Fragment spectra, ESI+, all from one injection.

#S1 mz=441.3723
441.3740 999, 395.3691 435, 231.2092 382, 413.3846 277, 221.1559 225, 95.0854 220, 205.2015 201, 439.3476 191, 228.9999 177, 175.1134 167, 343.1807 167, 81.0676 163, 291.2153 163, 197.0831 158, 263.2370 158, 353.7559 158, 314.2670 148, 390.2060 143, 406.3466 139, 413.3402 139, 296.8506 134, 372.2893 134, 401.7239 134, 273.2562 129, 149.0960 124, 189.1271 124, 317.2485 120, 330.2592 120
Best ion formula, uncertain: C30H49O2+. Some main peaks are unassigned, so the spectrum may be mixed. Retention time: 695 s.

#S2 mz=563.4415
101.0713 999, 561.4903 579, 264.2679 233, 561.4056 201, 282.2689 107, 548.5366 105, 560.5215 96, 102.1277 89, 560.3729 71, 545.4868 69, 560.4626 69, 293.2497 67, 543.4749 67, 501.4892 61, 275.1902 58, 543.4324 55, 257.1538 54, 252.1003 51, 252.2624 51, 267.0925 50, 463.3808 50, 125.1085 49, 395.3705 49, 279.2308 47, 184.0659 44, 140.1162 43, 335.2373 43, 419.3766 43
Low-mass fragments fit 102.1277 C6H16N+, 101.0713 C4H9N2O+. Formula: undetermined. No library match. Retention time: 714 s.

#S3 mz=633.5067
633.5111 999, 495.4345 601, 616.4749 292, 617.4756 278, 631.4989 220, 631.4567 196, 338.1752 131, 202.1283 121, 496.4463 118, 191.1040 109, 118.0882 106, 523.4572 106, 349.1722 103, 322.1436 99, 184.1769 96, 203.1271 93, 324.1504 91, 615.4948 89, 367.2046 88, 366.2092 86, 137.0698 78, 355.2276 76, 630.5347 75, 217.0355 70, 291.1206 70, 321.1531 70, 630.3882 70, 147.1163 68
Losses from the precursor: NH3 to 616.4749, H2O to 615.4948. Ranked ion formulas (unconfirmed): C34H69N2O8+ 0.09. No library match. Retention time: 719 s.

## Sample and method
Source: Mus musculus
MS platform: maXis
Study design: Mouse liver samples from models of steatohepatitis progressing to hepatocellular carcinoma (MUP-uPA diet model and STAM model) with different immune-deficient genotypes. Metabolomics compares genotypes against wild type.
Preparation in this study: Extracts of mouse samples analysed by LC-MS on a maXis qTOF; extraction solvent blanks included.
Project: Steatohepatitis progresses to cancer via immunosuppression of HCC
Tags: HCC, NAFLD, NASH
Accession: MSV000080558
